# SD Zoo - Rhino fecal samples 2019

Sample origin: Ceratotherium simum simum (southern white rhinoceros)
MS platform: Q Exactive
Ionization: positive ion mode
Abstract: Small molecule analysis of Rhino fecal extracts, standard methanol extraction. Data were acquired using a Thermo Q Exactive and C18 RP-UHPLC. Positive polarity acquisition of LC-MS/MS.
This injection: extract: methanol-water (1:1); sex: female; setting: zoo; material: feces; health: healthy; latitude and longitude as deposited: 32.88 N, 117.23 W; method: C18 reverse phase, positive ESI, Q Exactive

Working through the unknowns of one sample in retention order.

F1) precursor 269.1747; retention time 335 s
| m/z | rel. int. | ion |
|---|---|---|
| 195.138 | 999 | C12H19O2+ |
| 109.101 | 206 | C8H13+ |
| 269.176 | 155 | precursor |
| 135.081 | 145 | C9H11O+ |
| 139.076 | 134 | C8H11O2+ |
| 193.159 | 133 | C13H21O+ |
| 151.148 | 118 | C11H19+ |
| 137.096 | 117 | C9H13O+ |
| 95.086 | 96 | C7H11+ |
| 191.143 | 91 | C13H19O+ |
| 149.132 | 87 | C11H17+ |
| 196.142 | 82 |  |
| 57.070 | 77 | C4H9+ |
| 123.042 | 77 |  |
| 167.143 | 71 | C11H19O+ |
| 73.065 | 65 | C4H9O+ |
| 181.083 | 63 |  |
| 81.070 | 55 | C6H9+ |
| 135.117 | 54 | C10H15+ |
| 83.086 | 52 | C6H11+ |
| 107.086 | 49 | C8H11+ |
| 195.102 | 44 | C11H15O3+ |
| 123.080 | 43 | C8H11O+ |
| 219.138 | 40 | C14H19O2+ |
Result: Likely formula C15H24O4 ([M+H]+, ion C15H25O4+).

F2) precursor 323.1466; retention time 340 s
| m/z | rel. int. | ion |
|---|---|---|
| 323.147 | 999 | precursor |
| 265.105 | 244 | C12H18NaO5+ |
| 235.132 | 157 | C14H19O3+ |
| 123.042 | 86 | C5H8NaO2+ |
| 81.070 | 81 | C6H9+ |
| 237.110 | 73 | C11H18NaO4+ |
| 56.058 | 55 |  |
| 67.979 | 54 |  |
| 64.915 | 53 |  |
| 64.021 | 49 |  |
Result: Best ion formula, uncertain: C15H24NaO6+.

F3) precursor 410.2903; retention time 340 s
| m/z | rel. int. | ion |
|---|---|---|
| 148.061 | 999 | C5H10NO4+ |
| 130.050 | 690 | C5H8NO3+ |
| 84.045 | 355 | C4H6NO+ |
| 102.055 | 303 | C4H8NO2+ |
| 343.133 | 151 |  |
| 81.070 | 131 | C6H9+ |
| 405.160 | 109 |  |
| 109.101 | 97 | C8H13+ |
| 95.086 | 90 | C7H11+ |
| 123.042 | 89 |  |
| 223.094 | 57 |  |
| 267.300 | 48 |  |
| 198.769 | 47 |  |
| 121.102 | 46 | C9H13+ |
| 155.099 | 45 |  |
Result: Likely formula C23H39NO5 ([M+H]+, ion C23H40NO5+). Likely class: Carboxylic acids and derivatives.

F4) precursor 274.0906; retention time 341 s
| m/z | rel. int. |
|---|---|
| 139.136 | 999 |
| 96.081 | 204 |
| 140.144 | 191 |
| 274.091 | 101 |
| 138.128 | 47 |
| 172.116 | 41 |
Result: By mass alone: 96.081 C6H10N+.

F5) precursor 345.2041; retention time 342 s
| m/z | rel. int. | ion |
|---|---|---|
| 345.204 | 999 | precursor |
| 123.042 | 247 | C5H8NaO2+ |
| 197.079 | 163 | C8H14NaO4+ |
| 137.058 | 140 | C6H10NaO2+ |
| 148.019 | 68 |  |
| 273.915 | 67 |  |
| 210.897 | 67 |  |
| 83.921 | 58 |  |
| 69.084 | 48 |  |
| 52.951 | 41 |  |
Result: Best ion formula, uncertain: C19H30NaO4+. This scan alone may not settle the call.
Ranked candidates for C19H30O4 [M+Na]+: Rapanone, CCCCCCCCCCCCCC1=C(O)C(=O)C=C(O)C1=O: 11%; dodecyl 3,4-dihydroxybenzoate, CCCCCCCCCCCCOC(=O)c1ccc(O)c(O)c1: 6%; dodecyl 2,6-dihydroxybenzoate, CCCCCCCCCCCCOC(=O)c1c(O)cccc1O: 5%; decyl 3,4-dimethoxybenzoate, CCCCCCCCCCOC(=O)c1ccc(OC)c(OC)c1: 4%; O=C(O)CCCCCCCCCCCCc1ccc(O)c(O)c1 (in silico): 4%; none of these: 70%

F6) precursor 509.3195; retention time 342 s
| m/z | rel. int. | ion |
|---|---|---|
| 509.321 | 999 | precursor |
| 152.032 | 164 | C5H7NNaO3+ |
| 227.063 | 161 | C7H12N2NaO5+ |
| 434.287 | 125 | C23H41NNaO5+ |
| 182.042 | 70 | C6H9NNaO4+ |
| 209.052 | 61 |  |
| 398.004 | 51 |  |
| 491.299 | 50 |  |
| 236.126 | 46 | C11H19NNaO3+ |
Result: Likely formula C25H46N2O7 ([M+Na]+, ion C25H46N2NaO7+).
Ranked candidates for C25H46N2O7 [M+Na]+: CCCCCCC(O)CCCCCCCCCCC(=O)NC(CCC(=O)NCC(=O)O)C(=O)O (in silico): 8%; CCCCCCCCCCCCCCCC(O)CC(=O)NC(CCC(=O)O)C(=O)NCC(=O)O (in silico): 3%; none of these: 89%

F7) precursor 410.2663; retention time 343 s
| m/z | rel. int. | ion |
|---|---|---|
| 148.061 | 999 |  |
| 130.050 | 892 | C5H8NO3+ |
| 84.045 | 394 | C4H6NO+ |
| 238.253 | 371 | C16H32N+ |
| 102.055 | 320 | C4H8NO2+ |
| 256.263 | 166 | C16H34NO+ |
| 95.086 | 146 | C7H11+ |
| 343.131 | 135 |  |
| 405.163 | 127 |  |
| 81.070 | 121 | C6H9+ |
| 410.270 | 105 | precursor |
| 69.070 | 74 | C5H9+ |
| 392.255 | 72 | C19H39NO5P+ |
| 156.138 | 67 | C9H18NO+ |
| 56.050 | 64 | C3H6N+ |
| 100.076 | 59 | C5H10NO+ |
| 67.055 | 59 | C5H7+ |
| 177.989 | 46 |  |
| 93.070 | 45 | C7H9+ |
| 97.102 | 45 | C7H13+ |
| 123.042 | 40 |  |
Result: Best ion formula, uncertain: C19H41NO6P+. This scan alone may not settle the call.

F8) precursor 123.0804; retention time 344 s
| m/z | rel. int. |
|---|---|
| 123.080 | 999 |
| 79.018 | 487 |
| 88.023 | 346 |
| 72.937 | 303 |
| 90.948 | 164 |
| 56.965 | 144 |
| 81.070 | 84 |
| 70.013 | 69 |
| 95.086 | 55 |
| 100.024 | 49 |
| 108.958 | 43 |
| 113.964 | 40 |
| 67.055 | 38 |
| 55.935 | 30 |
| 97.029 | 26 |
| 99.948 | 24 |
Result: Likely formula C8H10O ([M+H]+, ion C8H11O+).

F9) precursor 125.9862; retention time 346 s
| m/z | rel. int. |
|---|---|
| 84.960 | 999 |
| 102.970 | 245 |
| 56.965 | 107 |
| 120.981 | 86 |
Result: Likely calcium adduct ion: CaC3H4NO2+.

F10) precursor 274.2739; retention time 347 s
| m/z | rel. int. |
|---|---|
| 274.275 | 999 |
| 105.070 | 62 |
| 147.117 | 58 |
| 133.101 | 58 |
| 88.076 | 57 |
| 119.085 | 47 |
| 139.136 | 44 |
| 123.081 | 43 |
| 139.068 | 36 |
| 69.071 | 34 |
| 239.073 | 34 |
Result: The ion is C16H36NO2+.

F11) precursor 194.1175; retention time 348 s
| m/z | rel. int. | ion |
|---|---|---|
| 194.118 | 999 | precursor |
| 135.044 | 639 | C8H7O2+ |
| 58.066 | 204 | C3H8N+ |
| 84.960 | 32 |  |
| 136.048 | 31 |  |
| 137.096 | 28 | C9H13O+ |
Result: Tentatively (4-carboxyphenyl)methyl-trimethylazanium, C[N+](C)(C)Cc1ccc(C(=O)O)cc1 (C11H16NO2, [M]+).
Ranked candidates for C11H16NO2 [M]+: (4-carboxyphenyl)methyl-trimethylazanium, C[N+](C)(C)Cc1ccc(C(=O)O)cc1: 56%; (3-carboxyphenyl)methyl-trimethylazanium, C[N+](C)(C)Cc1cccc(C(=O)O)c1: 6%; none of these: 38%

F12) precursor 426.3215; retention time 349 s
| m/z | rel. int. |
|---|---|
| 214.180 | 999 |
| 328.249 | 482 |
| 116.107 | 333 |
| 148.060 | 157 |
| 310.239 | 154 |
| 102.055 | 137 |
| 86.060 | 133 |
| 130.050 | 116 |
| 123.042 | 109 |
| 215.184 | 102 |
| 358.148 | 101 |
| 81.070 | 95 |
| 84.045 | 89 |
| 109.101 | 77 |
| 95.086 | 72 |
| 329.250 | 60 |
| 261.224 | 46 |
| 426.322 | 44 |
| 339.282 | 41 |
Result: Ranked ion formulas (unconfirmed): C24H44NO5+ 0.86. If C24H44NO5+: fragment formulas: 328.249 C18H34NO4+, 310.239 C18H32NO3+, 214.180 C12H24NO2+, 109.101 C8H13+, 95.086 C7H11+, 81.070 C6H9+.

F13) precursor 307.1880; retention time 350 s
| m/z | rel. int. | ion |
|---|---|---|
| 307.188 | 999 | precursor |
| 249.111 | 85 | C12H18NaO4+ |
| 123.117 | 57 | C9H15+ |
| 109.101 | 37 | C8H13+ |
| 176.854 | 36 |  |
| 224.118 | 35 |  |
Result: Best ion formula, uncertain: C16H28NaO4+.

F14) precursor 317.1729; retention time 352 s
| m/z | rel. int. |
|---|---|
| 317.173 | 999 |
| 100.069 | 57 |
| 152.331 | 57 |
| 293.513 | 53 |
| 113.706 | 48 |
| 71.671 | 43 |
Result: Best ion formula, uncertain: C17H26NaO4+. This ion alone may not settle the call.

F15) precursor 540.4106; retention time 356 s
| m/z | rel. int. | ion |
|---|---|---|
| 57.034 | 999 | C3H5O+ |
| 157.122 | 330 | C9H17O2+ |
| 59.050 | 264 | C3H7O+ |
| 115.076 | 148 | C6H11O2+ |
| 99.080 | 126 | C6H11O+ |
| 385.095 | 64 |  |
| 123.042 | 63 |  |
| 200.952 | 61 |  |
| 343.130 | 52 |  |
| 534.485 | 52 |  |
| 392.293 | 50 |  |
| 98.033 | 48 |  |
| 133.842 | 47 |  |
| 106.052 | 41 |  |
Result: Likely formula C27H54O9 ([M+NH4]+, ion C27H58NO9+). Likely class: Organooxygen compounds.
Ranked candidates for C27H54O9 [M+NH4]+: C=CCOCC(C)OCC(C)OCC(C)OCC(C)OCC(C)OCC(C)OCC(C)OCC(C)O (in silico): 19%; C=CCOC(C)COC(C)COC(C)COC(C)COC(C)COC(C)COC(C)COC(C)CO (in silico): 3%; none of these: 78%

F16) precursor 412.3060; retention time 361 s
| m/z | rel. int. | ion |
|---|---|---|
| 148.061 | 999 | C5H10NO4+ |
| 130.050 | 798 | C5H8NO3+ |
| 371.163 | 559 |  |
| 84.045 | 382 | C4H6NO+ |
| 102.055 | 286 | C4H8NO2+ |
| 83.086 | 54 | C6H11+ |
| 372.167 | 54 |  |
| 135.117 | 53 | C10H15+ |
| 81.070 | 52 | C6H9+ |
| 109.101 | 47 | C8H13+ |
| 95.086 | 45 | C7H11+ |
Result: A weak lead: FA 18:1 amide of glutamic acid, C23H41NO5, [M+H]+.

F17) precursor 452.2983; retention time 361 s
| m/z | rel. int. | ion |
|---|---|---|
| 452.298 | 999 | precursor |
| 170.042 | 136 | C5H9NNaO4+ |
| 152.031 | 105 | C5H7NNaO3+ |
| 323.254 | 84 |  |
| 123.042 | 78 | C5H8NaO2+ |
| 392.271 | 76 |  |
| 54.024 | 48 |  |
Result: Best ion formula, uncertain: C23H43NNaO6+.
Ranked candidates for C23H43NO6 [M+Na]+: 2-(12-hydroxyoctadecanoylamino)pentanedioic acid, CCCCCCC(O)CCCCCCCCCCC(=O)NC(CCC(=O)O)C(=O)O: 27%; 2-(18-hydroxyoctadecanoylamino)pentanedioic acid, O=C(O)CCC(NC(=O)CCCCCCCCCCCCCCCCCO)C(=O)O: 14%; CCCCCCCCCCCCCCCCC(O)C(=O)NC(CCC(=O)O)C(=O)O (in silico): 3%; none of these: 56%

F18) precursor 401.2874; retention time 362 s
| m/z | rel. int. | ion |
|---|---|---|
| 401.288 | 999 | precursor |
| 115.037 | 326 | C3H8NaO3+ |
| 123.042 | 81 |  |
| 137.057 | 47 |  |
| 145.061 | 36 |  |
| 197.079 | 22 |  |
| 71.050 | 21 | C4H7O+ |
| 213.046 | 20 |  |
| 74.901 | 19 |  |
| 57.025 | 16 |  |
Result: Best ion formula, uncertain: C20H42NaO6+.

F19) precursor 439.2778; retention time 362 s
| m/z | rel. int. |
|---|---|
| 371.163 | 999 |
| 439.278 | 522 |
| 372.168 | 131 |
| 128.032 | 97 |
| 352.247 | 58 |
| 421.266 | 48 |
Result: Best ion formula, uncertain: C21H40N2NaO6+. This scan alone may not settle the call. Some main peaks are unassigned, so the spectrum may be mixed.
